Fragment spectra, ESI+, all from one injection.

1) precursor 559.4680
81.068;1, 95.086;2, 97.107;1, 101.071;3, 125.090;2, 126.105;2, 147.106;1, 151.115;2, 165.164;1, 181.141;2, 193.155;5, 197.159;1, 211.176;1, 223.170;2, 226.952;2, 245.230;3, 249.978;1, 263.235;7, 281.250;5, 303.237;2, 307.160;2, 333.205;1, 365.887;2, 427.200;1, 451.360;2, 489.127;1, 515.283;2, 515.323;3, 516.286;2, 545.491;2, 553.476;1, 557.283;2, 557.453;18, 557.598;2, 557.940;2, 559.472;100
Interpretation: Ion formula probably C36H63O4+. This scan alone may not settle the call. Retention 10.2 min.

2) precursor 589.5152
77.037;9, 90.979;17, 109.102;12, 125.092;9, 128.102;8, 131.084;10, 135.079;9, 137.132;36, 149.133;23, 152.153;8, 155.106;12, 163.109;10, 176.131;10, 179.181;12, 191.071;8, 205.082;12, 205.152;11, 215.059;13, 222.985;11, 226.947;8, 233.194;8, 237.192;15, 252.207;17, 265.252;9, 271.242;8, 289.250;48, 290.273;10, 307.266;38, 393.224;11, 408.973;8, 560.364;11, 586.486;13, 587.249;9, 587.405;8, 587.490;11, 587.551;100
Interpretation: Ion formula probably C38H69O4+. This scan alone may not settle the call. Retention 10.3 min.

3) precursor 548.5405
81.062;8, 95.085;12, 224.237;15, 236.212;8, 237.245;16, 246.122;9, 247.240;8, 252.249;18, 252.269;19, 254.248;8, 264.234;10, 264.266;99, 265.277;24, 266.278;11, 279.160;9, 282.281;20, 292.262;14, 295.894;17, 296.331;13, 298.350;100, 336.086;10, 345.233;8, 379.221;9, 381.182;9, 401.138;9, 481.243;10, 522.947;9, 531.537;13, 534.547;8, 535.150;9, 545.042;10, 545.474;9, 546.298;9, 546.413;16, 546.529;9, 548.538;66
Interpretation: Ion formula probably C36H70NO2+. Retention 10.5 min.

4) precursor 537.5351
281.294;21 "C18H37N2+", 282.279;100 "C18H36NO+", 283.283;21, 299.306;29 "C18H39N2O+", 537.536;57 "C34H69N2O2+ precursor"
Interpretation: [M+H]+ of C34H68N2O2; a weak lead is N-[2-(hexadecanoylamino)ethyl]hexadecanamide, CCCCCCCCCCCCCCCC(=O)NCCNC(=O)CCCCCCCCCCCCCCC or something close to it. Class: Fatty Acyls. Confidence 0.67. Retention 10.4 min.
Candidates for C34H68N2O2 [M+H]+, with the chance of each: 67% N-[2-(hexadecanoylamino)ethyl]hexadecanamide, CCCCCCCCCCCCCCCC(=O)NCCNC(=O)CCCCCCCCCCCCCCC | 33% none of these

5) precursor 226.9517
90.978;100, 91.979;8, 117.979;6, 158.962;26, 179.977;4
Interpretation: Likely inorganic or metal-containing ion. Confidence 0.80. Retention 10.2 min.

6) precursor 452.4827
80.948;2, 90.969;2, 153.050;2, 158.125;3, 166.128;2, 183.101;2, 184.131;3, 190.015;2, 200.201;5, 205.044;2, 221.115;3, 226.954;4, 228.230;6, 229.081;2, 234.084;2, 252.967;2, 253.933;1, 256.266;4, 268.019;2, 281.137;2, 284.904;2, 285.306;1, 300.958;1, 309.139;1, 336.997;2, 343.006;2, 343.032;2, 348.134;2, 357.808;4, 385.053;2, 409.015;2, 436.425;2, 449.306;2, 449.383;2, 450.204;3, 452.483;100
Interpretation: Ion formula probably C30H62NO+. This scan alone may not settle the call. Retention 10.5 min.

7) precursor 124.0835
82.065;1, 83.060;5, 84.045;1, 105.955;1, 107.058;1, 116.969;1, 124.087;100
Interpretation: Neutral losses: NH3 to 107.058. Retention 10.3 min.

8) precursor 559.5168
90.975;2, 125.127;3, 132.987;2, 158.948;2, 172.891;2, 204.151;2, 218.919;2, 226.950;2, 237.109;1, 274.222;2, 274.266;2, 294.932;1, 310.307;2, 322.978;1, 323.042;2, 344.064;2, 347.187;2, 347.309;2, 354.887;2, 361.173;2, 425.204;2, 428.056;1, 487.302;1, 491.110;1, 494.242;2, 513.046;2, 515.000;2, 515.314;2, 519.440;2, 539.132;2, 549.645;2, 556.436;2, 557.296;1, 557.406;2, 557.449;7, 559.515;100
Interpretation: Ion formula probably C34H68N2NaO2+. Another ion of the same compound would help confirm this. Retention 10.3 min.

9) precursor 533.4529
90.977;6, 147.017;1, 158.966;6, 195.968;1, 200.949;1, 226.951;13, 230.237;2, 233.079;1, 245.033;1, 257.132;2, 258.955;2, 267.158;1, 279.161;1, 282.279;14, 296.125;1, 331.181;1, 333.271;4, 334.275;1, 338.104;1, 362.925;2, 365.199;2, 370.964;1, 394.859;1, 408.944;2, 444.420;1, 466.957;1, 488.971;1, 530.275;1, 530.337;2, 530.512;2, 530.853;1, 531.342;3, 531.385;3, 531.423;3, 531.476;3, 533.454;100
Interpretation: Ion formula probably C29H61N2O6+. This scan alone may not settle the call. Retention 10.5 min.

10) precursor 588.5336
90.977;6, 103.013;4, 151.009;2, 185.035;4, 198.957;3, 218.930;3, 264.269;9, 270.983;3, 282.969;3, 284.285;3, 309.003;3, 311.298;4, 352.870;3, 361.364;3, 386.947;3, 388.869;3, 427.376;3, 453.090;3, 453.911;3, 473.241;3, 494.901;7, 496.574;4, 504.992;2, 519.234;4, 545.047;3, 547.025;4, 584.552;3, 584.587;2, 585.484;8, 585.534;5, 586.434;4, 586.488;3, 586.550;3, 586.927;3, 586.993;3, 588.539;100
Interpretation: Ion formula probably C38H70NO3+. This scan alone may not settle the call. Retention 10.4 min.

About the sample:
Organism: Homo sapiens
Mass spectrometer: impact
Preparation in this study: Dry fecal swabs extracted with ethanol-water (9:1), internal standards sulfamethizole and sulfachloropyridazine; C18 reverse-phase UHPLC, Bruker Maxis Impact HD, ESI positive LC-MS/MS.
Clinical group: healthy
Method: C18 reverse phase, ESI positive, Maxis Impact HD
Time: day 18
Material: feces
Extract: ethanol-water (9:1)
Project: Malawi Legume Study
